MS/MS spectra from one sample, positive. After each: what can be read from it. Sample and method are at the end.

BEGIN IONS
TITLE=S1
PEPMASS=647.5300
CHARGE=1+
647.5338 100 C37H72N2NaO5+ (precursor)
559.3633 3
507.8083 4
391.2930 4 C21H40N2NaO3+
351.2992 13
137.0686 82 C5H10N2NaO+
115.0868 41 C5H11N2O+
END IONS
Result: Tentatively CCCCCCCCCCCCCCCC(=O)OC(CCCCCCCCCCCCC)CC(=O)NC(CCCN)C(=O)O or a related isomer (C37H72N2O5, [M+Na]+). This ion alone may not settle the call. Confidence 0.51. tR 1202 s.

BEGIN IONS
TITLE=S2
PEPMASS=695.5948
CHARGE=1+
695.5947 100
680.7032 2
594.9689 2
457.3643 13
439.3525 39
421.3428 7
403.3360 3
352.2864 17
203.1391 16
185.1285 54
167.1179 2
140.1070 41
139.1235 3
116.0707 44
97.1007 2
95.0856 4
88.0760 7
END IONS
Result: Fragments with one fitting formula: 116.0707 C5H10NO2+, 95.0856 C7H11+, 88.0760 C4H10NO+. Formula candidates: C41H79N2O6+ (88% of fragment height). tR 1210 s.

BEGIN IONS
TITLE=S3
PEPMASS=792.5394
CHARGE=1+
523.4724 100 C33H63O4+
270.0740 6 C8H17NO7P+
211.2058 5 C14H27O+
172.0970 22 C8H14NO3+
154.0864 6 C8H12NO2+
123.1169 6 C9H15+
112.0758 11 C6H10NO+
109.1013 11 C8H13+
97.1013 6 C7H13+
95.0856 18 C7H11+
85.1013 9 C6H13+
83.0858 7 C6H11+
81.0701 11 C6H9+
END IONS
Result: Tentatively CCCCCCCCCCCCCCCC(=O)OCC(COP(=O)(O)OCCNC(=O)CCC(=O)O)OC(=O)CCCCCCCCCCCCCCC or a related isomer (C41H78NO11P, [M+H]+). Confidence 0.51. tR 1202 s.

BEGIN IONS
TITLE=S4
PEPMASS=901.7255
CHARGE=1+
901.7266 100 C57H98NaO6+ (precursor)
621.4864 15
601.5185 3
599.5118 4
519.7568 3
500.6627 3
222.9456 2
197.7991 2
135.1171 2 C10H15+
123.1175 2 C9H15+
121.1011 5 C9H13+
112.8954 2
95.0856 11 C7H11+
93.0698 3 C7H9+
91.0546 3 C7H7+
81.0701 9 C6H9+
79.0546 4 C6H7+
END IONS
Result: Best ion formula, uncertain: C57H98NaO6+. tR 1225 s.

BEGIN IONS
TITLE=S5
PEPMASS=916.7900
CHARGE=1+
619.5333 43 C39H71O5+
617.5148 100 C39H69O5+
615.4981 18 C39H67O5+
603.5334 76 C39H71O4+
601.5192 35 C39H69O4+
599.5054 9 C39H67O4+
279.2307 14 C18H31O2+
261.2211 14 C18H29O+
243.2111 6 C18H27+
183.1385 8 C11H19O2+
163.1486 7 C12H19+
149.1329 17 C11H17+
147.1170 8 C11H15+
137.1324 7 C10H17+
135.1171 26 C10H15+
123.1167 23 C9H15+
121.1011 38 C9H13+
111.1172 14 C8H15+
109.1013 41 C8H13+
107.0856 19 C8H11+
99.0805 9 C6H11O+
97.1013 23 C7H13+
95.0856 72 C7H11+
93.0699 33 C7H9+
91.0541 6 C7H7+
83.0858 25 C6H11+
81.0701 71 C6H9+
79.0544 18 C6H7+
END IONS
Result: Best ion formula, uncertain: C57H106NO7+. tR 1276 s.

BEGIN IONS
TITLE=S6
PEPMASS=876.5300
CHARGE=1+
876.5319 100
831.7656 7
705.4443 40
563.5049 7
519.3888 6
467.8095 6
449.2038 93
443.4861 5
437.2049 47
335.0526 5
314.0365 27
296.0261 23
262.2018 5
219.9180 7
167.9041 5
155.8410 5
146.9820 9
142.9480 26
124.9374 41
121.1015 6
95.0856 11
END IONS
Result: Fragments with one fitting formula: 121.1015 C9H13+, 95.0856 C7H11+. tR 1176 s.

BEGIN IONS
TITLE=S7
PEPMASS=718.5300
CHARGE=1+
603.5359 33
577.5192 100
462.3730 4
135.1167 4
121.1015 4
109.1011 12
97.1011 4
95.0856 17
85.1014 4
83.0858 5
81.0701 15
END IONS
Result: Best ion formula, uncertain: C39H75NO8P+. What was isolated is the M+2 isotope of that ion. Confidence 0.74. tR 1230 s.

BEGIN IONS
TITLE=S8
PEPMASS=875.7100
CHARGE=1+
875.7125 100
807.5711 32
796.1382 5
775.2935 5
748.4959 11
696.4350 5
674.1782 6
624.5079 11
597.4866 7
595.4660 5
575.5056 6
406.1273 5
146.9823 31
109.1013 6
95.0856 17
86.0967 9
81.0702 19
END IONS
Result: Fragments with one fitting formula: 109.1013 C8H13+, 95.0856 C7H11+, 86.0967 C5H12N+, 81.0702 C6H9+. Commonly read as 86.0967 (leucine or isoleucine immonium), though other structures fit. tR 1192 s.

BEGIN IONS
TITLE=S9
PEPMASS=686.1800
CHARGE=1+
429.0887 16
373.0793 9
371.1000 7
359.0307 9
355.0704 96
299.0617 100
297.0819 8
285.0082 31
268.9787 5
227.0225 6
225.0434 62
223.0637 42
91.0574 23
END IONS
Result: Likely siloxane background ion. Confidence 0.95. tR 1262 s.

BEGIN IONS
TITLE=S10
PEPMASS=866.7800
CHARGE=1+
659.7928 5
592.4955 5
577.5181 100 C37H69O4+
575.5015 87
551.5007 19 C35H67O4+
549.4899 28 C35H65O4+
465.8136 5
455.8130 4
383.9445 5
365.4241 5
313.2718 10
263.2366 8 C18H31O+
237.2211 4 C16H29O+
149.1318 4 C11H17+
135.1164 9 C10H15+
123.1166 8 C9H15+
121.1016 7 C9H13+
109.1013 20 C8H13+
107.0859 6 C8H11+
97.1013 17 C7H13+
95.0855 40 C7H11+
93.0701 9 C7H9+
91.9092 6
85.1014 7 C6H13+
83.0858 19 C6H11+
81.0701 42 C6H9+
79.0544 4 C6H7+
END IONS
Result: Best ion formula, uncertain: C53H104NO7+. tR 1268 s.

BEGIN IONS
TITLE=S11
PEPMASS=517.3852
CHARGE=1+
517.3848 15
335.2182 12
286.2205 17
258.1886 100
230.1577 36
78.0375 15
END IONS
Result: Formula candidates: C28H57N2O2S2+ (94% of fragment height). tR 1220 s.

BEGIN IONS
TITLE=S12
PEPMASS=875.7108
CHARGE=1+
875.7111 100 C57H95O6+ (precursor)
595.4741 6 C39H63O4+
575.5037 6 C37H67O4+
493.9270 4
473.4960 4
282.7381 4
135.1163 4 C10H15+
135.0660 3 C5H11O4+
121.1018 3 C9H13+
111.1345 3
95.0854 15 C7H11+
81.0700 14 C6H9+
END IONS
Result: Best ion formula, uncertain: C57H95O6+. This scan alone may not settle the call. Confidence 0.69. tR 1236 s.

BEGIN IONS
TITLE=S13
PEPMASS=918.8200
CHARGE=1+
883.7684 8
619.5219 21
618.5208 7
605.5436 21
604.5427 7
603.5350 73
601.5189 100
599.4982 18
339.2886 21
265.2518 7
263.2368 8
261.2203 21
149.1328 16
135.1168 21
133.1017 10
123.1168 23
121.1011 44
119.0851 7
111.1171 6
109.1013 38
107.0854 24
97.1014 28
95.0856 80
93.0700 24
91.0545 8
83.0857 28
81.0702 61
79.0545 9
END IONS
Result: Fragments with one fitting formula: 149.1328 C11H17+, 135.1168 C10H15+, 133.1017 C10H13+, 123.1168 C9H15+, 121.1011 C9H13+, 119.0851 C9H11+, 111.1171 C8H15+, 109.1013 C8H13+, 107.0854 C8H11+, 97.1014 C7H13+, 95.0856 C7H11+, 93.0700 C7H9+, 91.0545 C7H7+, 83.0857 C6H11+, 81.0702 C6H9+, 79.0545 C6H7+. tR 1254 s.

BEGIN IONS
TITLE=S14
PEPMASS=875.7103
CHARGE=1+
875.7101 100 C55H96NaO6+ (precursor)
621.4877 5
595.4677 13 C37H64NaO4+
573.4827 5 C35H66NaO4+
315.0737 3
206.2375 3
123.1165 4 C9H15+
116.1403 3
109.1018 4 C8H13+
97.1012 3 C7H13+
95.0855 12 C7H11+
93.0703 4 C7H9+
81.0700 8 C6H9+
79.0545 4 C6H7+
END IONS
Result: Best ion formula, uncertain: C55H96NaO6+. tR 1264 s.

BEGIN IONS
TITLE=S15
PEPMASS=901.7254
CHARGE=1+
901.7255 100 C57H98NaO6+ (precursor)
621.4845 24 C39H66NaO4+
619.4733 2
599.5018 11
548.7012 2
525.7697 2
486.8691 2
224.7776 2
210.8731 1
137.1323 2 C10H17+
133.1015 3 C10H13+
123.1169 3 C9H15+
109.1013 4 C8H13+
107.0857 3 C8H11+
105.0700 2 C8H9+
97.1008 2 C7H13+
95.0855 17 C7H11+
93.0700 6 C7H9+
91.0544 3 C7H7+
83.0860 3 C6H11+
81.0700 22 C6H9+
79.0545 3 C6H7+
END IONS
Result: Best ion formula, uncertain: C57H98NaO6+. tR 1262 s.

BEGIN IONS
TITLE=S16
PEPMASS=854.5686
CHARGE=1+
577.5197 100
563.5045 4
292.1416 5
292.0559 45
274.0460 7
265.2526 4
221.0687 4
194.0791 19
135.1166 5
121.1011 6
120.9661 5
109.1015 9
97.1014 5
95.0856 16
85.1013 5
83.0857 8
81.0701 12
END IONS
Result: A weak lead: PI 34:2, C43H79O13P, [M+NH4]+. What was isolated is the M+2 isotope of that ion. Confidence 0.62. tR 1185 s.

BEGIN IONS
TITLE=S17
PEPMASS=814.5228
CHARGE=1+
814.5225 10 C41H78NNaO11P+ (precursor)
643.4266 5
545.4520 7
523.4713 11
292.0556 100 C8H16NNaO7P+
274.0448 17 C8H14NNaO6P+
194.0791 43 C8H13NNaO3+
154.0864 7 C8H12NO2+
120.9663 12
END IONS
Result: Tentatively CCCCCCCCCCCCCCCC(=O)OCC(COP(=O)(O)OCCNC(=O)CCC(=O)O)OC(=O)CCCCCCCCCCCCCCC or a related isomer (C41H78NO11P, [M+Na]+). Confidence 0.52. tR 1199 s.

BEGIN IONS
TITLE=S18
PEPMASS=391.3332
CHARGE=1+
391.3330 71 C24H43N2O2+ (precursor)
153.1024 100 C8H13N2O+
149.0234 11
135.0917 61 C8H11N2+
94.0651 9 C6H8N+
END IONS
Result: Best ion formula, uncertain: C24H43N2O2+. Confidence 0.65. tR 1228 s.

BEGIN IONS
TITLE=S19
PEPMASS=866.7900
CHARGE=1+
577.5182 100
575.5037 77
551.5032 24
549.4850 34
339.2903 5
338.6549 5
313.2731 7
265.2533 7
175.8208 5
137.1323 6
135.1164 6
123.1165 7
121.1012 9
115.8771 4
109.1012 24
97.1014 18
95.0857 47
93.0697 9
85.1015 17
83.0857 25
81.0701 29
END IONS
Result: Fragments with one fitting formula: 137.1323 C10H17+, 135.1164 C10H15+, 123.1165 C9H15+, 121.1012 C9H13+, 109.1012 C8H13+, 97.1014 C7H13+, 95.0857 C7H11+, 93.0697 C7H9+, 85.1015 C6H13+, 83.0857 C6H11+, 81.0701 C6H9+. tR 1268 s.

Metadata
Sample origin: Serratia plymuthica
MS platform: Q-Exactive
Preparation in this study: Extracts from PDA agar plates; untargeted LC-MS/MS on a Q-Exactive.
Treatment: monoculture
Medium: PDA agar
Title: Fusarium - Serratia Interaction
